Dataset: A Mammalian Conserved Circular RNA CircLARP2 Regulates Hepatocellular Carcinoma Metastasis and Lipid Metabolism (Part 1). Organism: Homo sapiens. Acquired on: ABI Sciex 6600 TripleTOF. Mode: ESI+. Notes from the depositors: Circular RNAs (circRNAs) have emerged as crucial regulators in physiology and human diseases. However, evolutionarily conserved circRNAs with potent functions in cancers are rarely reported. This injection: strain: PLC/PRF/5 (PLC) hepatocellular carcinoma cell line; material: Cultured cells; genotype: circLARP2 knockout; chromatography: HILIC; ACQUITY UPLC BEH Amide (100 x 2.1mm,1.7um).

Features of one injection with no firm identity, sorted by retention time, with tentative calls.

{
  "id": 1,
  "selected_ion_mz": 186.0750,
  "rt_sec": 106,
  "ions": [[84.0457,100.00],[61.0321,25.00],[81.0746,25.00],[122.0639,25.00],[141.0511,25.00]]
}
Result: Tentative composition C8H12NO4+. This scan alone may not settle the call. Estimated probability 0.79. The spectrum may be mixed.
Fragment ions: 84.0457 C4H6NO+

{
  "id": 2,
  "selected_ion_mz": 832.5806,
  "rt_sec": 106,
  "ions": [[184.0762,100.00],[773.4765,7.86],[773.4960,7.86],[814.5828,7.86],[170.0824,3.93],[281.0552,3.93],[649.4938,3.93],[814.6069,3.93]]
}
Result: Likely formula C48H82NO8P ([M+H]+, ion C48H83NO8P+). Estimated probability 0.80.
Fragment ions: 184.0762 C12H10NO+

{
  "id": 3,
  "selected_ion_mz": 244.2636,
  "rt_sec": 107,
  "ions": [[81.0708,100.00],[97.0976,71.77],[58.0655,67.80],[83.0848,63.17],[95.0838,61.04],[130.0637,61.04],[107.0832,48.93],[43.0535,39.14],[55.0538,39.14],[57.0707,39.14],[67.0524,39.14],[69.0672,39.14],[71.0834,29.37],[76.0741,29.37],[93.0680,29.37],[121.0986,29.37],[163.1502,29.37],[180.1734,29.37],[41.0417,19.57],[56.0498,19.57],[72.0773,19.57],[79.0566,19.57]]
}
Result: By mass alone: 76.0741 C3H10NO+, 58.0655 C3H8N+, 57.0707 C4H9+, 43.0535 C3H7+.

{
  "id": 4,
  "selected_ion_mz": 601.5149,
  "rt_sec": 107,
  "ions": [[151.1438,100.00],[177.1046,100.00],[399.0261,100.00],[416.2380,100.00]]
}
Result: Tentative composition C32H70N2NaO6+. Another ion of the same compound would help confirm this. The spectrum may be mixed.

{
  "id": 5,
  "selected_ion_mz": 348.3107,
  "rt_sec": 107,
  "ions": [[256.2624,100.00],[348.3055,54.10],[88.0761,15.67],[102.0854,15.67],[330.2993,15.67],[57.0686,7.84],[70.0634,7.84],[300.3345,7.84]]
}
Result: Precursor loses H2O to 330.2993. Formula candidates: C19H42NO4+, score 0.89. The first would be C19H41NO4 as [M+H]+. Under C19H42NO4+: fragments: 330.2993 C19H40NO3+, 256.2624 C16H34NO+, 88.0761 C4H10NO+, 57.0686 C4H9+.

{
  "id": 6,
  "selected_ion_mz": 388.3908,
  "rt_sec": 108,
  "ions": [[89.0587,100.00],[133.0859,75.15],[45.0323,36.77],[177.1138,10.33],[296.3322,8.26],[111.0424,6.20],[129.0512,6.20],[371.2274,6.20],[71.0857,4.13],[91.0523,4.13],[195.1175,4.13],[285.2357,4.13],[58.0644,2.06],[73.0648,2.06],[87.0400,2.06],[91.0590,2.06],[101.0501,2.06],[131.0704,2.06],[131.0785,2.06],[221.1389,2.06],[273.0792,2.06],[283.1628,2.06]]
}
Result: Tentative composition C27H50N+. Much of the strong signal is not assigned to this ion. The spectrum may be mixed.

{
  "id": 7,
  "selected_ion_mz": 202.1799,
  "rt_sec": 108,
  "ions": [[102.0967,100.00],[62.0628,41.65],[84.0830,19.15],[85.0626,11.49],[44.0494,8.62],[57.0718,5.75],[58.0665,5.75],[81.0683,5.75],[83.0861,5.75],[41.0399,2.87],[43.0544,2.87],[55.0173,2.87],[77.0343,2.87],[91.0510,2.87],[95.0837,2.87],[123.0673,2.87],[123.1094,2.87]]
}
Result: The ion is C11H24NO2+. This scan alone may not settle the call. Much of the strong signal is not assigned to this ion.

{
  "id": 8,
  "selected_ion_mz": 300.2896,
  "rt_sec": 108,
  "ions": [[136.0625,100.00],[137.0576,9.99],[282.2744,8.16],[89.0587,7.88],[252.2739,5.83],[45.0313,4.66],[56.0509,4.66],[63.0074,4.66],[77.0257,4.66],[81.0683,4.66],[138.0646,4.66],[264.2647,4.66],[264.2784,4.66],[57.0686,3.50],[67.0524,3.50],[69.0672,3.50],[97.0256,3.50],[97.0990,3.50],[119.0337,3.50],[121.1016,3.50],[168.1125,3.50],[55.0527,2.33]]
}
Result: Tentative composition C18H38NO2+. Much of the strong signal is not assigned to this ion. The spectrum may be mixed.
